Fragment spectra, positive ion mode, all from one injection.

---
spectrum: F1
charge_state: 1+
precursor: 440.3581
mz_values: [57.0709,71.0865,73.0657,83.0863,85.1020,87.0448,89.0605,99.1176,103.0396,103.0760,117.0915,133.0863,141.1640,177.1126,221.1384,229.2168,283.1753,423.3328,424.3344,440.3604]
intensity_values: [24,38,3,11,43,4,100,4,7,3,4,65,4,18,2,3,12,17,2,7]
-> Small ions: 103.0396 C4H7O3+, 89.0605 C4H9O2+, 85.1020 C6H13+, 83.0863 C6H11+, 71.0865 C5H11+, 57.0709 C4H9+. Often a marker: 89.0605 (polyethylene glycol unit); isomers are possible. Observed at 1.5 min.

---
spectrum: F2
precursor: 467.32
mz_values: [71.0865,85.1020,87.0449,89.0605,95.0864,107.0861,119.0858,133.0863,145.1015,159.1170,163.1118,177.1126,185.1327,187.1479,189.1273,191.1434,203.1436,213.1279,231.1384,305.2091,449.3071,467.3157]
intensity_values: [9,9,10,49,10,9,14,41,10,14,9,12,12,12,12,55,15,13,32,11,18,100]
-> Small ions: 159.1170 C12H15+, 145.1015 C11H13+, 119.0858 C9H11+, 107.0861 C8H11+, 95.0864 C7H11+, 89.0605 C4H9O2+, 87.0449 C4H7O2+, 85.1020 C6H13+, 71.0865 C5H11+. Often a marker: 89.0605 (polyethylene glycol unit); isomers are possible. Observed at 1.5 min.

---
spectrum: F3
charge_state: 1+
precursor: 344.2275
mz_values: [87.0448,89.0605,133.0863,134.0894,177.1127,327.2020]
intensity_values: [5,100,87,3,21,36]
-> Small ions: 89.0605 C4H9O2+. Often a marker: 89.0605 (polyethylene glycol unit); isomers are possible. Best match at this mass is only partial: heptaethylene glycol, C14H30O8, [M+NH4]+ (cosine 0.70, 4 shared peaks). Observed at 1.6 min.

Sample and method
Organism or sample type: Mycobacterium_sp
Instrument: Q Exactive
Preparation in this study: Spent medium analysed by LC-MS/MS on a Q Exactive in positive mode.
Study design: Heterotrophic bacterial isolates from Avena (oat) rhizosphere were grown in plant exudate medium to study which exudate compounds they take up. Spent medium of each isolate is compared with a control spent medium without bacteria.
Strain: URHB0044
Method: Q Exactive, positive mode, LC-MS/MS
Material: spent medium
Treatment: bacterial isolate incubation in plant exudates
Dataset: Avena isolates exudates uptake
Accession: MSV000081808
